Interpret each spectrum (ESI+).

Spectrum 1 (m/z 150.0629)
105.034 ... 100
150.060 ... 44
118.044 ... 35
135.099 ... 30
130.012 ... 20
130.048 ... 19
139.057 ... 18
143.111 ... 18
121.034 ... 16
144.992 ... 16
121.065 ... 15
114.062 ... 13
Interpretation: Best ion formula, uncertain: C9H9O2+. The selected precursor is its M+1 isotope peak. It comes off at 1.2 min.

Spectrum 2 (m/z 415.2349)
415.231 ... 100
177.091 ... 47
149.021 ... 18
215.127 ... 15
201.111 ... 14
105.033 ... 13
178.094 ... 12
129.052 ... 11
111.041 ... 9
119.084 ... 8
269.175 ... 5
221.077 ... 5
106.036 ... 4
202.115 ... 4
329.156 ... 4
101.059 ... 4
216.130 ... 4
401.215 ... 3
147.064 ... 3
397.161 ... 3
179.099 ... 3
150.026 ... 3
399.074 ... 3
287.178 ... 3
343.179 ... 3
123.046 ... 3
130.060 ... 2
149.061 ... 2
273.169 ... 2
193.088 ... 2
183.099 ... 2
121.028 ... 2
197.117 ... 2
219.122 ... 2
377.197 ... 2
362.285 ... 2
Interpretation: Best ion formula, uncertain: C22H36KN2O3+. Another ion of the same compound would help confirm this. Estimated probability 0.59. It comes off at 5.4 min.
Peak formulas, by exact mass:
- 415.231 C22H36KN2O3+ precursor
- 401.215 C21H34KN2O3+ loss of CH2
- 343.179 C18H28KN2O2+ loss of C4H8O
- 287.178 C17H28KO+
- 273.169 C15H26KN2+
- 219.122 C11H20KN2+
- 197.117 C11H17O3+
- 183.099 C10H15O3+
- 177.091 C11H13O2+
- 149.021 C8H5O3+
- 129.052 C6H9O3+
- 121.028 C7H5O2+
- 119.084 C9H11+
- 105.033 C7H5O+
- 101.059 C5H9O2+

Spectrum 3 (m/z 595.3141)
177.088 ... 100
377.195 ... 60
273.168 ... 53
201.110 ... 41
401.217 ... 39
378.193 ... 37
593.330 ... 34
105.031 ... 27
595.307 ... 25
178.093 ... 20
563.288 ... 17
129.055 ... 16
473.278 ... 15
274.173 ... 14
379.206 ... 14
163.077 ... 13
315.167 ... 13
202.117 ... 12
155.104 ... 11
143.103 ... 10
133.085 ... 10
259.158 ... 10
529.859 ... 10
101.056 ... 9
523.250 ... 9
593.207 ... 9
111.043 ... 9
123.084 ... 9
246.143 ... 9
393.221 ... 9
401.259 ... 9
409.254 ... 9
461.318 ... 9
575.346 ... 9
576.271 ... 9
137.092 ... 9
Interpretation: Best ion formula, uncertain: C31H47O11+. A better scan would help confirm this. Estimated probability 0.65. It comes off at 6.0 min.
Peak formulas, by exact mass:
- 595.307 C31H47O11+ precursor
- 563.288 C30H43O10+ loss of CH4O
- 523.250 C27H39O10+ loss of C4H8O
- 461.318 C28H45O5+
- 409.254 C23H37O6+
- 401.217 C20H33O8+
- 393.221 C22H33O6+
- 379.206 C21H31O6+
- 377.195 C21H29O6+
- 273.168 C14H25O5+
- 201.110 C10H17O4+
- 177.088 C11H13O2+
- 133.085 C6H13O3+
- 129.055 C6H9O3+
- 111.043 C6H7O2+

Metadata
Species: Homo sapiens
MS platform: maXis
Material: skin swab
Title: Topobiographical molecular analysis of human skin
